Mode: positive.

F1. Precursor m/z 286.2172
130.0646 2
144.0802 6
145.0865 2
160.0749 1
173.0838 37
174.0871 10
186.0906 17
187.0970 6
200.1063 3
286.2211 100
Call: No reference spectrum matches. Tentative formulas, best first: C19H28NO+ (75% of fragment height). The first would be C19H27NO as [M+H]+. Assuming C19H28NO+: peaks explained: 200.1063 C13H14NO+, 186.0906 C12H12NO+, 144.0802 C10H10N+, 130.0646 C9H8N+. Eluted at 11.6 min.

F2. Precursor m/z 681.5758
70.0646 17 C4H8N+
97.0761 2
115.0862 100 C5H11N2O+
133.0968 7 C5H13N2O2+
159.0754 5 C6H11N2O3+
237.2206 3
333.2901 6 C21H37N2O+
352.2849 17 C21H38NO3+
369.3107 6
681.5760 66 C40H77N2O6+ (precursor)
Call: Tentatively CCCCCCCCCCCCCC(CC(=O)NC(CCCN)C(=O)O)OC(=O)CC(O)CCCCCCCC1CC1CCCCCC or a related isomer (C40H76N2O6, [M+H]+). Likely class: Carboxylic acids and derivatives. Eluted at 15.9 min.
Possible structures for C40H76N2O6 [M+H]+ (probability): CCCCCCCCCCCCCC(CC(=O)NC(CCCN)C(=O)O)OC(=O)C(O)CCCCCCCCC1CC1CCCCCC: 30%; CCCCCCCCCCCCCC(CC(=O)NC(CCCN)C(=O)O)OC(=O)CC(O)CCCCCCCC1CC1CCCCCC: 30%; other: 40%

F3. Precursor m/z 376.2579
125.0700 3 C6H9N2O+
191.1172 2 C11H15N2O+
209.1276 14 C11H17N2O2+
218.1280 7 C12H16N3O+
275.1748 9 C16H23N2O2+
292.2012 18 C16H26N3O2+ (C5H8O lost)
302.1858 14 C17H24N3O2+ (C4H10O lost)
376.2584 100 C21H34N3O3+ (precursor)
Call: Tentatively CC(C)(C)C(=O)Nc1cc(NC(=O)C(C)(C)C)cc(NC(=O)C(C)(C)C)c1 (C21H33N3O3, [M+H]+). Likely class: Benzene and substituted derivatives. Eluted at 9.5 min.
Possible structures for C21H33N3O3 [M+H]+ (probability): CC(C)(C)C(=O)Nc1cc(NC(=O)C(C)(C)C)cc(NC(=O)C(C)(C)C)c1: 69%; other: 31%

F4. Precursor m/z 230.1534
130.0650 2 C9H8N+
144.0807 9 C10H10N+ (C5H10O lost)
158.0601 1
160.0756 1
173.0836 46
174.0875 6
186.0913 3 C12H12NO+ (C3H8 lost)
230.1541 100 C15H20NO+ (precursor)
Call: Tentatively 3-Methyl-2-pentyl-1H-quinolin-4-one, CCCCCc1[nH]c2ccccc2c(=O)c1C (C15H19NO, [M+H]+). Likely class: Quinolines and derivatives. Eluted at 7.8 min.
Possible structures for C15H19NO [M+H]+ (probability): 3-Methyl-2-pentyl-1H-quinolin-4-one, CCCCCc1[nH]c2ccccc2c(=O)c1C: 61%; 1-Methyl-2-pentyl-4(1H)-quinolinone, CCCCCc1cc(=O)c2ccccc2n1C: 4%; 2-methyl-3-pentyl-1H-quinolin-4-one, CCCCCc1c(C)[nH]c2ccccc2c1=O: 4%; other: 31%

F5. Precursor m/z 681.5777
70.0648 16 C4H8N+
113.0703 2
115.0863 100 C5H11N2O+
133.0969 7 C5H13N2O2+
159.0761 5 C6H11N2O3+
333.2897 5 C21H37N2O+
353.2664 61
369.3095 6 C21H41N2O3+
681.5773 68 C40H77N2O6+ (precursor)
Call: Tentatively CCCCCCCCCCCCCC(CC(=O)NC(CCCN)C(=O)O)OC(=O)C(O)CCCCCCCCC1CC1CCCCCC or a related isomer (C40H76N2O6, [M+H]+). Eluted at 14.8 min.
Possible structures for C40H76N2O6 [M+H]+ (probability): CCCCCCCCCCCCCC(CC(=O)NC(CCCN)C(=O)O)OC(=O)C(O)CCCCCCCCC1CC1CCCCCC: 32%; CCCCCCCCCCCCCC(CC(=O)NC(CCCN)C(=O)O)OC(=O)CC(O)CCCCCCCC1CC1CCCCCC: 32%; other: 36%

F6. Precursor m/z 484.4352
74.0597 4 C3H8NO+
118.0864 5 C5H12NO2+
142.1221 100 C8H16NO+
311.2947 32 C20H39O2+
484.4353 44 C29H58NO4+ (precursor)
Call: Best ion formula, uncertain: C29H58NO4+. Likely class: Fatty Acyls. Eluted at 19.6 min.

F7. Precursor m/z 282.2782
69.0693 8 C5H9+
83.0853 15 C6H11+
95.0852 10 C7H11+
97.1006 16 C7H13+
114.0911 9 C6H12NO+
135.1162 8 C10H15+
173.0833 23
247.2414 16 C18H31+ (H2O + NH3 lost)
265.2519 21 C18H33O+ (NH3 lost)
282.2787 100 C18H36NO+ (precursor)
Call: The ion is C18H36NO+. Eluted at 14.8 min.

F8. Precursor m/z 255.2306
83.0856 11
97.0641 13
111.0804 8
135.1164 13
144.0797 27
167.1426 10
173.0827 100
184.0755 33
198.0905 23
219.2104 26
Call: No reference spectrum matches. No formula scored well. Neutral losses: 2 H2O to 219.2104. Fragments with one fitting formula: 83.0856 C6H11+. Eluted at 13.4 min.

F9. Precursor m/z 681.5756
70.0650 18 C4H8N+
113.0704 2
115.0862 100 C5H11N2O+
133.0973 7 C5H13N2O2+
159.0766 5 C6H11N2O3+
237.2211 3
333.2903 4 C21H37N2O+
352.2848 13 C21H38NO3+
369.3115 5
681.5778 46 C40H77N2O6+ (precursor)
Call: Tentatively CCCCCCCCCCCCCC(CC(=O)NC(CCCN)C(=O)O)OC(=O)CC(O)CCCCCCCC1CC1CCCCCC or a related isomer (C40H76N2O6, [M+H]+). Likely class: Carboxylic acids and derivatives. Eluted at 16.9 min.
Possible structures for C40H76N2O6 [M+H]+ (probability): CCCCCCCCCCCCCC(CC(=O)NC(CCCN)C(=O)O)OC(=O)C(O)CCCCCCCCC1CC1CCCCCC: 30%; CCCCCCCCCCCCCC(CC(=O)NC(CCCN)C(=O)O)OC(=O)CC(O)CCCCCCCC1CC1CCCCCC: 30%; other: 40%

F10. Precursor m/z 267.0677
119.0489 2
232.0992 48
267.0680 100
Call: C16H12ClN2+; most likely C16H11ClN2 as [M+H]+. No structure assigned. Eluted at 8.9 min.

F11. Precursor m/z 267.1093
159.0670 74
173.0831 100
198.0911 22 C13H12NO+ (C3H3NO lost)
267.1104 13 C16H15N2O2+ (precursor)
Call: Best ion formula, uncertain: C16H15N2O2+. This scan alone may not settle the call. Eluted at 10.4 min.

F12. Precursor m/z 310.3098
69.0692 7 C5H9+
83.0855 21 C6H11+
95.0850 10 C7H11+
97.1008 15 C7H13+
128.1061 5 C7H14NO+
310.3104 100 C20H40NO+ (precursor)
Call: C20H40NO+; most likely C20H39NO as [M+H]+. No structure assigned. Eluted at 16.4 min.

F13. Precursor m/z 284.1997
132.1015 19
173.0830 59
198.0903 8 C13H12NO+ (C6H14 lost)
212.1056 5 C14H14NO+ (C5H12 lost)
284.2003 100 C19H26NO+ (precursor)
Call: Tentatively 3-methyl-2-[(E)-non-2-enyl]-1H-quinolin-4-one, CCCCCCC=CCc1[nH]c2ccccc2c(=O)c1C (C19H25NO, [M+H]+). Likely class: Quinolines and derivatives. Eluted at 10.4 min.
Possible structures for C19H25NO [M+H]+ (probability): 3-methyl-2-[(E)-non-2-enyl]-1H-quinolin-4-one, CCCCCCC=CCc1[nH]c2ccccc2c(=O)c1C: 52%; 3-methyl-2-[(E)-7-methyloct-5-enyl]-1H-quinolin-4-one, Cc1c(CCCCC=CC(C)C)[nH]c2ccccc2c1=O: 8%; 3-methyl-2-[(E)-non-2-enyl]-3H-quinolin-4-one, CCCCCCC=CCC1=Nc2ccccc2C(=O)C1C: 6%; 3-methyl-2-[(E)-non-1-enyl]-1H-quinolin-4-one, CCCCCCCC=Cc1[nH]c2ccccc2c(=O)c1C: 4%; other: 30%

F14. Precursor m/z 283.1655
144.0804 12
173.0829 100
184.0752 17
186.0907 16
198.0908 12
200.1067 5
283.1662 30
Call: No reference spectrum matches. Tentative formulas, best first: C14H23N2O4+ (100% of fragment height). Eluted at 11.9 min.

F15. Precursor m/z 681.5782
115.0861 100 C5H11N2O+
159.0758 5 C6H11N2O3+
352.2841 16 C21H38NO3+
681.5762 65 C40H77N2O6+ (precursor)
Call: Tentatively CCCCCCCCCCCCCC(CC(=O)NC(CCCN)C(=O)O)OC(=O)CC(O)CCCCCCCC1CC1CCCCCC or a related isomer (C40H76N2O6, [M+H]+). Likely class: Carboxylic acids and derivatives. Eluted at 17.7 min.
Possible structures for C40H76N2O6 [M+H]+ (probability): CCCCCCCCCCCCCC(CC(=O)NC(CCCN)C(=O)O)OC(=O)C(O)CCCCCCCCC1CC1CCCCCC: 30%; CCCCCCCCCCCCCC(CC(=O)NC(CCCN)C(=O)O)OC(=O)CC(O)CCCCCCCC1CC1CCCCCC: 24%; other: 46%

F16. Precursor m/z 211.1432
70.0649 32 C4H8N+
98.0594 24 C5H8NO+
154.0729 19
183.1497 5 C10H19N2O+ (CO lost)
211.1431 100 C11H19N2O2+ (precursor)
Call: Tentatively Cyclo(proline-leucine), CC(C)CC1NC(=O)C2CCCN2C1=O or a related isomer (C11H18N2O2, [M+H]+). Likely class: Carboxylic acids and derivatives. Eluted at 8.9 min.
Possible structures for C11H18N2O2 [M+H]+ (probability): Cyclo(proline-leucine), CC(C)CC1NC(=O)C2CCCN2C1=O: 66%; other: 34%

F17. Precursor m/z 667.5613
70.0650 21 C4H8N+
115.0862 100 C5H11N2O+
133.0968 7 C5H13N2O2+
159.0759 5 C6H11N2O3+
237.2211 5 C16H29O+
333.2894 5 C21H37N2O+
352.2848 12 C21H38NO3+
369.3109 5 C21H41N2O3+
665.5813 17
667.5618 30 C39H75N2O6+ (precursor)
Call: C39H75N2O6+; most likely C39H74N2O6 as [M+H]+. No structure assigned. Likely class: Carboxylic acids and derivatives. Eluted at 21.7 min.
Possible structures for C39H74N2O6 [M+H]+ (probability): CCCCCCC=CCCCCCCCC(O)CC(=O)OC(CCCCCCCCCCCCC)CC(=O)NC(CCCN)C(=O)O (in silico): 11%; other: 89%

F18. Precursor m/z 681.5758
70.0646 13 C4H8N+
115.0858 100 C5H11N2O+
133.0964 8 C5H13N2O2+
159.0762 4 C6H11N2O3+
352.2839 17 C21H38NO3+
681.5762 73 C40H77N2O6+ (precursor)
Call: Tentatively CCCCCCCCCCCCCC(CC(=O)NC(CCCN)C(=O)O)OC(=O)CC(O)CCCCCCCC1CC1CCCCCC or a related isomer (C40H76N2O6, [M+H]+). Likely class: Carboxylic acids and derivatives. Eluted at 13.9 min.
Possible structures for C40H76N2O6 [M+H]+ (probability): CCCCCCCCCCCCCC(CC(=O)NC(CCCN)C(=O)O)OC(=O)C(O)CCCCCCCCC1CC1CCCCCC: 30%; CCCCCCCCCCCCCC(CC(=O)NC(CCCN)C(=O)O)OC(=O)CC(O)CCCCCCCC1CC1CCCCCC: 24%; other: 46%

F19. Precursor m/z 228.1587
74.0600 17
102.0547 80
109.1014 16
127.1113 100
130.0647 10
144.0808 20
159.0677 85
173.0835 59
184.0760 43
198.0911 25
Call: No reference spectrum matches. No formula scored well. Fragments with one fitting formula: 109.1014 C8H13+, 102.0547 C4H8NO2+, 74.0600 C3H8NO+. Eluted at 7.5 min.

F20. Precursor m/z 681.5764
70.0649 20 C4H8N+
113.0704 2
115.0863 100 C5H11N2O+
133.0970 10 C5H13N2O2+
159.0763 5 C6H11N2O3+
237.2216 4
333.2901 5 C21H37N2O+
352.2850 16 C21H38NO3+
369.3113 7
681.5768 49 C40H77N2O6+ (precursor)
Call: Tentatively CCCCCCCCCCCCCC(CC(=O)NC(CCCN)C(=O)O)OC(=O)CC(O)CCCCCCCC1CC1CCCCCC or a related isomer (C40H76N2O6, [M+H]+). Likely class: Carboxylic acids and derivatives. Eluted at 16.4 min.
Possible structures for C40H76N2O6 [M+H]+ (probability): CCCCCCCCCCCCCC(CC(=O)NC(CCCN)C(=O)O)OC(=O)C(O)CCCCCCCCC1CC1CCCCCC: 30%; CCCCCCCCCCCCCC(CC(=O)NC(CCCN)C(=O)O)OC(=O)CC(O)CCCCCCCC1CC1CCCCCC: 30%; other: 40%

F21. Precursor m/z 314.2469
144.0803 1 C10H10N+
173.0829 20
174.0873 3
186.0907 7 C12H12NO+
187.0971 2
200.1064 1 C13H14NO+
314.2491 100 C21H32NO+ (precursor)
Call: Tentatively 3-methyl-2-undecyl-1H-quinolin-4-one, CCCCCCCCCCCc1[nH]c2ccccc2c(=O)c1C or a related isomer (C21H31NO, [M+H]+). Likely class: Quinolines and derivatives. Eluted at 13.2 min.
Possible structures for C21H31NO [M+H]+ (probability): 3-methyl-2-undecyl-1H-quinolin-4-one, CCCCCCCCCCCc1[nH]c2ccccc2c(=O)c1C: 60%; 1-methyl-2-undecylquinolin-4-one, CCCCCCCCCCCc1cc(=O)c2ccccc2n1C: 12%; other: 28%

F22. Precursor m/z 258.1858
130.0642 3 C9H8N+
144.0798 12 C10H10N+
145.0863 3
160.0745 2 C10H10NO+ (piece *c1[nH]c2ccccc2c(=O)c1C)
172.0746 2 C11H10NO+ (piece *Cc1[nH]c2ccccc2c(=O)c1C)
173.0837 42
174.0865 13
186.0901 16 C12H12NO+ (piece *CCc1[nH]c2ccccc2c(=O)c1C)
187.0967 6
258.1868 100 C17H24NO+ (precursor)
Call: Likely HMHQ, CCCCCCCc1[nH]c2ccccc2c(=O)c1C (C17H23NO, [M+H]+). Likely class: Quinolines and derivatives. Eluted at 9.8 min.
Possible structures for C17H23NO [M+H]+ (probability): HMHQ, CCCCCCCc1[nH]c2ccccc2c(=O)c1C: 83%; other: 17%

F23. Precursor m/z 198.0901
154.0645 9 C11H8N+ (C2H4O lost)
167.0724 4
183.0677 46
196.0755 40
198.0911 100 C13H12NO+ (precursor)
Call: C13H12NO+; most likely C13H11NO as [M+H]+. No structure assigned. Eluted at 11.1 min.

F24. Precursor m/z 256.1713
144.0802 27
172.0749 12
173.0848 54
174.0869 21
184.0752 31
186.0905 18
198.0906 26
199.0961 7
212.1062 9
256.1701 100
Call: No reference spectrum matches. No formula scored well. Fragments with one fitting formula: 144.0802 C10H10N+. Eluted at 9.3 min.

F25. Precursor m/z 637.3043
147.1159 18 C11H15+
239.0457 10
337.0224 73
338.0253 9
393.0852 61 C15H23O8P2+
394.0887 10
469.1161 11 C21H27O8P2+
525.1788 26 C25H35O8P2+
581.2411 34 C29H43O8P2+ (C4H8 lost)
637.3035 100 C33H51O8P2+ (precursor)
Call: Tentatively CC(C)(C)c1ccc(OP2(=O)OCC3(CO2)COP(=O)(Oc2ccc(C(C)(C)C)cc2C(C)(C)C)OC3)c(C(C)(C)C)c1 (C33H50O8P2, [M+H]+). This scan alone may not settle the call. Eluted at 15.7 min.
Possible structures for C33H50O8P2 [M+H]+ (probability): CC(C)(C)c1ccc(OP2(=O)OCC3(CO2)COP(=O)(Oc2ccc(C(C)(C)C)cc2C(C)(C)C)OC3)c(C(C)(C)C)c1: 60%; other: 40%

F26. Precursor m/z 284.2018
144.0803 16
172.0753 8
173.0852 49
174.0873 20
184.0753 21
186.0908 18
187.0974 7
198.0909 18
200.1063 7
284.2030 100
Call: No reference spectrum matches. No formula scored well. Fragments with one fitting formula: 144.0803 C10H10N+. Eluted at 11.0 min.

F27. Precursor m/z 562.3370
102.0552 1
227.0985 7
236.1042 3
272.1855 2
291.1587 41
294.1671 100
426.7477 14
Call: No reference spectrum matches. Tentative formulas, best first: C31H48NO8+ (86% of fragment height). Eluted at 7.7 min.

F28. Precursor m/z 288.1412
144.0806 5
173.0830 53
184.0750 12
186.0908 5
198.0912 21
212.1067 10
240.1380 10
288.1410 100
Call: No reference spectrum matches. Tentative formulas, best first: C17H22NOS+ (100% of fragment height). The first would be C17H21NOS as [M+H]+. Assuming C17H22NOS+: main product ions: 240.1380 C16H18NO+, 212.1067 C14H14NO+, 198.0912 C13H12NO+, 186.0908 C12H12NO+, 184.0750 C12H10NO+, 144.0806 C10H10N+. Neutral losses: CH4S to 240.1380. Eluted at 8.3 min.

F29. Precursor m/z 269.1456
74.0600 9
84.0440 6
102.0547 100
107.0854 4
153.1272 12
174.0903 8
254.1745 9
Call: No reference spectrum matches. No formula scored well. Fragments with one fitting formula: 102.0547 C4H8NO2+, 84.0440 C4H6NO+, 74.0600 C3H8NO+. Eluted at 7.6 min.

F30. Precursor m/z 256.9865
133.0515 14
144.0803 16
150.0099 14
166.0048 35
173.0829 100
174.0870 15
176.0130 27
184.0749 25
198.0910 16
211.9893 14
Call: Best ion formula, uncertain: C10H7Cl2N2O2+. This scan alone may not settle the call. Eluted at 10.3 min.

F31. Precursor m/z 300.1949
74.0602 3 C3H8NO+
102.0549 32 C4H8NO2+
174.0905 58 C11H12NO+
300.1951 100 C19H26NO2+ (precursor)
Call: C19H26NO2+; most likely C19H25NO2 as [M+H]+. No structure assigned. Eluted at 9.6 min.

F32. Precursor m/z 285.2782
71.0854 5 C5H11+
81.0699 6 C6H9+
89.0595 15
95.0853 8 C7H11+
97.1008 6 C7H13+
103.0752 12 C5H11O2+
117.0910 6 C6H13O2+
135.1167 5 C10H15+
173.0832 21
285.2787 100 C18H37O2+ (precursor)
Call: The ion is C18H37O2+. Likely class: Fatty Acyls. Eluted at 17.3 min.

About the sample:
Sample origin: Burkholderia ambifaria
MS platform: impact II
Time: 48 h
Medium: LB
Extract: ethyl acetate
Strain: HI4274
Dataset: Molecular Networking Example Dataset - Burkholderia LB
